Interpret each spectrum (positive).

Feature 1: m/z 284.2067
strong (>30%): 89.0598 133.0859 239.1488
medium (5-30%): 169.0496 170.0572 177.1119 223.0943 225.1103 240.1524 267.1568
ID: [M+NH4]+ of C12H26O6; best candidate, uncertain: 3,6,9,12,15-Pentaoxaheptadecan-1-ol, CCOCCOCCOCCOCCOCCO. (p = 0.51). Retention time: 1.0 min.
Peak assignments: m/z 89.0598 C4H9O2+; m/z 239.1488 C10H23O6+
Ranked candidates for C12H26O6 [M+NH4]+: 3,6,9,12,15-Pentaoxaheptadecan-1-ol, CCOCCOCCOCCOCCOCCO, p=0.51; none of these, p=0.49

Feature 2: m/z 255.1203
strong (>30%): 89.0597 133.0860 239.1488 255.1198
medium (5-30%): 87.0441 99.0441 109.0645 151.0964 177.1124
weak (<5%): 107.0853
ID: Likely formula C11H20O5 ([M+Na]+, ion C11H20NaO5+). This scan alone may not settle the call. (p = 0.75). Retention time: 1.0 min.
Peak assignments: m/z 87.0441 C4H7O2+; m/z 89.0597 C4H9O2+; m/z 99.0441 C5H7O2+; m/z 107.0853 C8H11+; m/z 109.0645 C7H9O+; m/z 151.0964 C6H15O4+; m/z 177.1124 C8H17O4+; m/z 255.1198 C11H20NaO5+ (precursor)

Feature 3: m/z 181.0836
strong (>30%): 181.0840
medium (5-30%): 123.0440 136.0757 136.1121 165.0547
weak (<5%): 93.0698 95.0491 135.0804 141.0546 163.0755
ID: Tentative composition C8H14NaO3+. This scan alone may not settle the call. Retention time: 1.0 min.

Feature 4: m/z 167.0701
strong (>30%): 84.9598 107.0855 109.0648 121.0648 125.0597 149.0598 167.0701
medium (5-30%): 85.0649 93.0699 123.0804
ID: Likely formula C9H10O3 ([M+H]+, ion C9H11O3+). (p = 0.83). Retention time: 1.0 min.
Peak assignments: m/z 85.0649 C5H9O+; m/z 93.0699 C7H9+; m/z 109.0648 C7H9O+; m/z 121.0648 C8H9O+; m/z 125.0597 C7H9O2+; m/z 149.0598 C9H9O2+; m/z 167.0701 C9H11O3+ (precursor)
Ranked candidates for C9H10O3 [M+H]+: 3-phenyllactic acid, O=C(O)C(O)Cc1ccccc1, p=0.06; 3-[5-(hydroxymethyl)furan-2-yl]-2-methylprop-2-enal, CC(C=O)=Cc1ccc(CO)o1, p=0.04; none of these, p=0.90

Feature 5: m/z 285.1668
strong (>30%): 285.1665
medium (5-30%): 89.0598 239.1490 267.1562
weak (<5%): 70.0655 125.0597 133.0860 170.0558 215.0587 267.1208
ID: Losses from the precursor: H2O to 267.1562. Tentative formulas, best first: C11H21N6O3+ (score 0.80, explains 82%). The first would be C11H20N6O3 as [M+H]+. If C11H21N6O3+: fragments: 267.1562 C11H19N6O2+, 170.0558 C6H8N3O3+, 125.0597 C7H9O2+, 70.0655 C4H8N+. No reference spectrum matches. Retention time: 1.1 min.

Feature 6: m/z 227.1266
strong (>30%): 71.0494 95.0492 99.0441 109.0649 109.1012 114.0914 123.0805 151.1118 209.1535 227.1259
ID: Low-mass fragments fit 151.1118 C10H15O+, 109.1012 C8H13+, 109.0649 C7H9O+, 71.0494 C4H7O+. No formula scored well. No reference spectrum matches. Retention time: 1.1 min.

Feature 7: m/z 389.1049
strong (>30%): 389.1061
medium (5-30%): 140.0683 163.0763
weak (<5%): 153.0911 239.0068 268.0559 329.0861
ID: Composition C14H22NaO11+; not identified further. This ion alone may not settle the call. Retention time: 1.1 min.

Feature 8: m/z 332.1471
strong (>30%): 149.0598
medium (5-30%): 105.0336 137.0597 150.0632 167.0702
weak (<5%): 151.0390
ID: [M+NH4]+ of C18H18O5; best candidate, uncertain: Diethylene glycol dibenzoate, O=C(OCCOCCOC(=O)c1ccccc1)c1ccccc1. Class: Benzene and substituted derivatives. (p = 0.68). Retention time: 1.1 min.
Peak assignments: m/z 105.0336 C7H5O+; m/z 137.0597 C8H9O2+; m/z 149.0598 C9H9O2+; m/z 151.0390 C8H7O3+; m/z 167.0702 C9H11O3+
Ranked candidates for C18H18O5 [M+NH4]+: Diethylene glycol dibenzoate, O=C(OCCOCCOC(=O)c1ccccc1)c1ccccc1, p=0.68; none of these, p=0.32

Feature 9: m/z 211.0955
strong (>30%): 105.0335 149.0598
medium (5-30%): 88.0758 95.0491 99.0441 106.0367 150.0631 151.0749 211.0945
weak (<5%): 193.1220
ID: [M+H]+ of C11H14O4; best candidate, uncertain: 2-(2-Hydroxyethoxy)ethyl benzoate, O=C(OCCOCCO)c1ccccc1. Class: Benzene and substituted derivatives. This scan alone may not settle the call. (p = 0.51). Retention time: 1.1 min.
Peak assignments: m/z 95.0491 C6H7O+; m/z 99.0441 C5H7O2+; m/z 105.0335 C7H5O+; m/z 149.0598 C9H9O2+; m/z 151.0749 C9H11O2+; m/z 211.0945 C11H15O4+ (precursor)
Ranked candidates for C11H14O4 [M+H]+: 2-(2-Hydroxyethoxy)ethyl benzoate, O=C(OCCOCCO)c1ccccc1, p=0.51; none of these, p=0.49

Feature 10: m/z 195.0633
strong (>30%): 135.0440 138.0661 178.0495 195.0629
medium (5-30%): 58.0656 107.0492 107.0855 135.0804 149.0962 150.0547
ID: Tentative composition C8H12NaO4+. This scan alone may not settle the call. (p = 0.77). Retention time: 1.1 min.
Peak assignments: m/z 107.0492 C7H7O+; m/z 135.0440 C8H7O2+; m/z 195.0629 C8H12NaO4+ (precursor)

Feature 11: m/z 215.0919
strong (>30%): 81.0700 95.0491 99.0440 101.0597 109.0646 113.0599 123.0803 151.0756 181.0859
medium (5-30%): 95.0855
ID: Tentative composition C10H15O5+. (p = 0.58). Retention time: 1.1 min.
Peak assignments: m/z 81.0700 C6H9+; m/z 95.0491 C6H7O+; m/z 95.0855 C7H11+; m/z 99.0440 C5H7O2+; m/z 101.0597 C5H9O2+; m/z 109.0646 C7H9O+; m/z 113.0599 C6H9O2+; m/z 151.0756 C9H11O2+

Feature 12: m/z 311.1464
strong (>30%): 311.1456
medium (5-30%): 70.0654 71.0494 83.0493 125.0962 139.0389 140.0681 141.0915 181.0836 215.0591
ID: Low-mass fragments fit 141.0915 C8H13O2+, 83.0493 C5H7O+, 71.0494 C4H7O+, 70.0654 C4H8N+. Often a marker: 70.0654 (proline immonium); isomers are possible. No formula scored well. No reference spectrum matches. Retention time: 1.1 min.

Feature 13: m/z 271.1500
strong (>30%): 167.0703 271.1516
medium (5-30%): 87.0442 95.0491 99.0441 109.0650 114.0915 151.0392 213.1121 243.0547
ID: Low-mass fragments fit 87.0442 C4H7O2+. No formula scored well. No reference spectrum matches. Retention time: 1.1 min.

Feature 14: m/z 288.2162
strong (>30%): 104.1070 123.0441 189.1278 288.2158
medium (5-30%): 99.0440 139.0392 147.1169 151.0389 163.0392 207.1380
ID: Tentative composition C15H30NO4+. This scan alone may not settle the call. (p = 0.72). Retention time: 1.1 min.
Peak assignments: m/z 99.0440 C5H7O2+; m/z 104.1070 C5H14NO+; m/z 123.0441 C7H7O2+; m/z 139.0392 C7H7O3+; m/z 147.1169 C11H15+; m/z 189.1278 C13H17O+; m/z 207.1380 C13H19O2+; m/z 288.2158 C15H30NO4+ (precursor)

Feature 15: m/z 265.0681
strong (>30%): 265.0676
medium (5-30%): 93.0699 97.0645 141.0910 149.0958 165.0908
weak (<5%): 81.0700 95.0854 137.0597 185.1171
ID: Low-mass fragments fit 95.0854 C7H11+, 93.0699 C7H9+, 81.0700 C6H9+. No formula scored well. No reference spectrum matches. Retention time: 1.1 min.

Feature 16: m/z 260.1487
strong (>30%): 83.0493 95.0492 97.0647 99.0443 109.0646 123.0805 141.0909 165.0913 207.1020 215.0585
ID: Likely formula C12H18O5 ([M+NH4]+, ion C12H22NO5+). (p = 0.87). Retention time: 1.1 min.
Peak assignments: m/z 83.0493 C5H7O+; m/z 95.0492 C6H7O+; m/z 97.0647 C6H9O+; m/z 99.0443 C5H7O2+; m/z 109.0646 C7H9O+; m/z 141.0909 C8H13O2+; m/z 165.0913 C10H13O2+; m/z 207.1020 C12H15O3+

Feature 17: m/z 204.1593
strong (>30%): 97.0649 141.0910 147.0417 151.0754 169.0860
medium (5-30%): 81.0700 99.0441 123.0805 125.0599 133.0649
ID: Tentative composition C10H22NO3+. Some main peaks are unassigned, so the spectrum may be mixed. Retention time: 1.2 min.

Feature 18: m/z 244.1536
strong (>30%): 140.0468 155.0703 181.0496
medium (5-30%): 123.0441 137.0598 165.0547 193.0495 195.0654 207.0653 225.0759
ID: Likely formula C12H18O4 ([M+NH4]+, ion C12H22NO4+). Some main peaks are unassigned, so the spectrum may be mixed. Retention time: 1.2 min.

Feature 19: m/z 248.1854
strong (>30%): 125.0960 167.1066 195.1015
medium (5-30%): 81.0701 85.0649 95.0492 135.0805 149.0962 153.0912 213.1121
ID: Likely formula C12H22O4 ([M+NH4]+, ion C12H26NO4+). (p = 0.91). Retention time: 1.2 min.
Peak assignments: m/z 81.0701 C6H9+; m/z 85.0649 C5H9O+; m/z 95.0492 C6H7O+; m/z 149.0962 C10H13O+; m/z 153.0912 C9H13O2+; m/z 167.1066 C10H15O2+

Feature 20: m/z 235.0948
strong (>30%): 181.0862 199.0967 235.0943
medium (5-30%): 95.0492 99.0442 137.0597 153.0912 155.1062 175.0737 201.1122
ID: Losses from the precursor: C2H4O2 to 175.0737. Low-mass fragments fit 99.0442 C5H7O2+. No formula scored well. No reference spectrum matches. Retention time: 1.2 min.

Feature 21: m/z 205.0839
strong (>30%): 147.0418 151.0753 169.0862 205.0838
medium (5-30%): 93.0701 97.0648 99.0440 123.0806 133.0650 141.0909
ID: Tentative composition C10H14NaO3+. This scan alone may not settle the call. (p = 0.85). Retention time: 1.2 min.
Peak assignments: m/z 93.0701 C7H9+; m/z 97.0648 C6H9O+; m/z 99.0440 C5H7O2+; m/z 133.0650 C9H9O+; m/z 141.0909 C8H13O2+; m/z 147.0418 C7H8NaO2+; m/z 151.0753 C9H11O2+; m/z 169.0862 C9H13O3+; m/z 205.0838 C10H14NaO3+ (precursor)

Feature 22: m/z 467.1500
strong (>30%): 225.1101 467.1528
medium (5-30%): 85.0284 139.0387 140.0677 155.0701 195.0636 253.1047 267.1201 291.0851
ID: Tentative composition C20H28NaO11+. This scan alone may not settle the call. (p = 0.61). Retention time: 1.2 min.
Peak assignments: m/z 85.0284 C4H5O2+; m/z 139.0387 C7H7O3+; m/z 155.0701 C8H11O3+; m/z 195.0636 C8H12NaO4+; m/z 225.1101 C10H18NaO4+; m/z 253.1047 C11H18NaO5+; m/z 267.1201 C12H20NaO5+; m/z 467.1528 C20H28NaO11+ (precursor)
Ranked candidates for C20H28O11 [M+Na]+: C=CC1C(OC2OC(CO)C(O)C(O)C2O)OC=C(C(=O)OC)C1C=CCC(=O)OC, p=0.11; none of these, p=0.89

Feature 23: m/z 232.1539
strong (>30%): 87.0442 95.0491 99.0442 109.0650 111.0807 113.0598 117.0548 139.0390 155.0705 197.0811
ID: Tentative composition C11H22NO4+. (p = 0.83). Retention time: 1.2 min.
Peak assignments: m/z 87.0442 C4H7O2+; m/z 95.0491 C6H7O+; m/z 99.0442 C5H7O2+; m/z 109.0650 C7H9O+; m/z 111.0807 C7H11O+; m/z 113.0598 C6H9O2+; m/z 117.0548 C5H9O3+; m/z 155.0705 C8H11O3+

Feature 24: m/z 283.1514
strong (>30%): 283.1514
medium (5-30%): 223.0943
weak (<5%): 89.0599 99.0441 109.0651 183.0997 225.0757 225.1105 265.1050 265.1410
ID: Likely formula C13H24O5 ([M+Na]+, ion C13H24NaO5+). (p = 0.78). Retention time: 1.2 min.
Peak assignments: m/z 89.0599 C4H9O2+; m/z 99.0441 C5H7O2+; m/z 109.0651 C7H9O+; m/z 183.0997 C8H16NaO3+; m/z 223.0943 C10H16NaO4+; m/z 225.1105 C10H18NaO4+; m/z 265.1410 C13H22NaO4+; m/z 283.1514 C13H24NaO5+ (precursor)

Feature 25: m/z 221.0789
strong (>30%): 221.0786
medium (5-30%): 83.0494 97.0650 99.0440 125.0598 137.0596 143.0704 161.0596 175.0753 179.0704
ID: Tentative composition C10H14NaO4+. (p = 0.61). Retention time: 1.2 min.
Peak assignments: m/z 83.0494 C5H7O+; m/z 97.0650 C6H9O+; m/z 99.0440 C5H7O2+; m/z 125.0598 C7H9O2+; m/z 137.0596 C8H9O2+; m/z 143.0704 C7H11O3+; m/z 161.0596 C10H9O2+; m/z 179.0704 C10H11O3+; m/z 221.0786 C10H14NaO4+ (precursor)
Ranked candidates for C10H14O4 [M+Na]+: 3,4-diacetylhexane-2,5-dione, CC(=O)C(C(C)=O)C(C(C)=O)C(C)=O, p=0.10; none of these, p=0.90

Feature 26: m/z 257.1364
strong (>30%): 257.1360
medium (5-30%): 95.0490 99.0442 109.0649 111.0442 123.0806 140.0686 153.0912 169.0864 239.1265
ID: Losses from the precursor: H2O to 239.1265. No formula scored well. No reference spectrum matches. Retention time: 1.2 min.

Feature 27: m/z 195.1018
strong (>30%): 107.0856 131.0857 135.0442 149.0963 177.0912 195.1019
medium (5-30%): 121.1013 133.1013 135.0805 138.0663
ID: Likely formula C11H14O3 ([M+H]+, ion C11H15O3+). (p = 0.83). Retention time: 1.2 min.
Peak assignments: m/z 107.0856 C8H11+; m/z 131.0857 C10H11+; m/z 135.0442 C8H7O2+; m/z 149.0963 C10H13O+; m/z 177.0912 C11H13O2+; m/z 195.1019 C11H15O3+ (precursor)

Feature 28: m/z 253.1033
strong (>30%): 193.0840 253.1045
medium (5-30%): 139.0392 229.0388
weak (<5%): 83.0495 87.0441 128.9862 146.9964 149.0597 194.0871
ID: Likely formula C11H18O5 ([M+Na]+, ion C11H18NaO5+). (p = 0.90). Retention time: 1.2 min.
Peak assignments: m/z 83.0495 C5H7O+; m/z 87.0441 C4H7O2+; m/z 139.0392 C7H7O3+; m/z 149.0597 C9H9O2+; m/z 193.0840 C9H14NaO3+; m/z 253.1045 C11H18NaO5+ (precursor)

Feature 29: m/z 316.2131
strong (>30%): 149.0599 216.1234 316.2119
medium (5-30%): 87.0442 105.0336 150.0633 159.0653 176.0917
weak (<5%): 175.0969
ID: Likely formula C16H29NO5 ([M+H]+, ion C16H30NO5+). This scan alone may not settle the call. (p = 0.85). Retention time: 1.2 min.
Peak assignments: m/z 87.0442 C4H7O2+; m/z 105.0336 C7H5O+; m/z 149.0599 C9H9O2+; m/z 159.0653 C7H11O4+; m/z 175.0969 C8H15O4+; m/z 176.0917 C7H14NO4+; m/z 216.1234 C10H18NO4+; m/z 316.2119 C16H30NO5+ (precursor)
Ranked candidates for C16H29NO5 [M+H]+: COC(=O)CCC(=O)OCCN1C(C)(C)CC(O)CC1(C)C, p=0.40; C=C(CC(=O)OC)OOCCN1C(C)(C)CC(O)CC1(C)C, p=0.05; COC(=O)CCC(=O)OCCN1C(C)(C)CCC(O)C1(C)C, p=0.03; none of these, p=0.52

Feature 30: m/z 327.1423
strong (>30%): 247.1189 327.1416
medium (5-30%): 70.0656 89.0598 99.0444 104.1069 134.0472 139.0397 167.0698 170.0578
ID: Low-mass fragments fit 104.1069 C5H14NO+, 99.0444 C5H7O2+, 89.0598 C4H9O2+, 70.0656 C4H8N+. Often a marker: 70.0656 (proline immonium); isomers are possible. No formula scored well. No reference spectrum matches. Retention time: 1.3 min.

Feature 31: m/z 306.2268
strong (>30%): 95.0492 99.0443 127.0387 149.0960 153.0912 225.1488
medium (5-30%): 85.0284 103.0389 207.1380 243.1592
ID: Tentative composition C15H32NO5+. (p = 0.69). Retention time: 1.3 min.
Peak assignments: m/z 85.0284 C4H5O2+; m/z 95.0492 C6H7O+; m/z 99.0443 C5H7O2+; m/z 103.0389 C4H7O3+; m/z 127.0387 C6H7O3+; m/z 149.0960 C10H13O+; m/z 153.0912 C9H13O2+; m/z 207.1380 C13H19O2+; m/z 225.1488 C13H21O3+; m/z 243.1592 C13H23O4+

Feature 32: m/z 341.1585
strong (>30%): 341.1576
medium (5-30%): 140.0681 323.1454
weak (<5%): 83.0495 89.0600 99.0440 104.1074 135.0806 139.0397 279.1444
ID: Low-mass fragments fit 139.0397 C7H7O3+, 104.1074 C5H14NO+, 89.0600 C4H9O2+, 83.0495 C5H7O+. Often a marker: 104.1074 (choline), 89.0600 (polyethylene glycol unit); isomers are possible. No formula scored well. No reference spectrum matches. Retention time: 1.3 min.

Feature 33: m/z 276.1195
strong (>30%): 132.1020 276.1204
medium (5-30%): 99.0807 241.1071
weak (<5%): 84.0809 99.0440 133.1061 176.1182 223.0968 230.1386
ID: Low-mass fragments fit 132.1020 C6H14NO2+, 99.0807 C6H11O+. No formula scored well. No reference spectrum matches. Retention time: 1.3 min.

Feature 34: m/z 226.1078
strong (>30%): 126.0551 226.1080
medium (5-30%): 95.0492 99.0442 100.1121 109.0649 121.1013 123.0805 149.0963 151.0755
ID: Tentative composition C11H16NO4+. (p = 0.65). Retention time: 1.3 min.
Peak assignments: m/z 95.0492 C6H7O+; m/z 99.0442 C5H7O2+; m/z 109.0649 C7H9O+; m/z 126.0551 C6H8NO2+; m/z 149.0963 C10H13O+; m/z 151.0755 C9H11O2+; m/z 226.1080 C11H16NO4+ (precursor)

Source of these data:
Source: Homo sapiens
Mass spectrometer: Q Exactive
Study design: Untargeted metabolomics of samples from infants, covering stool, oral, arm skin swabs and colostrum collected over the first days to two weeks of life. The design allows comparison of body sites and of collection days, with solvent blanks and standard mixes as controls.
This injection: material: oral cavity swab; time: day 6; extract: ethanol-water (9:1); method: C18 reverse phase, positive ESI, Q Exactive
Accession: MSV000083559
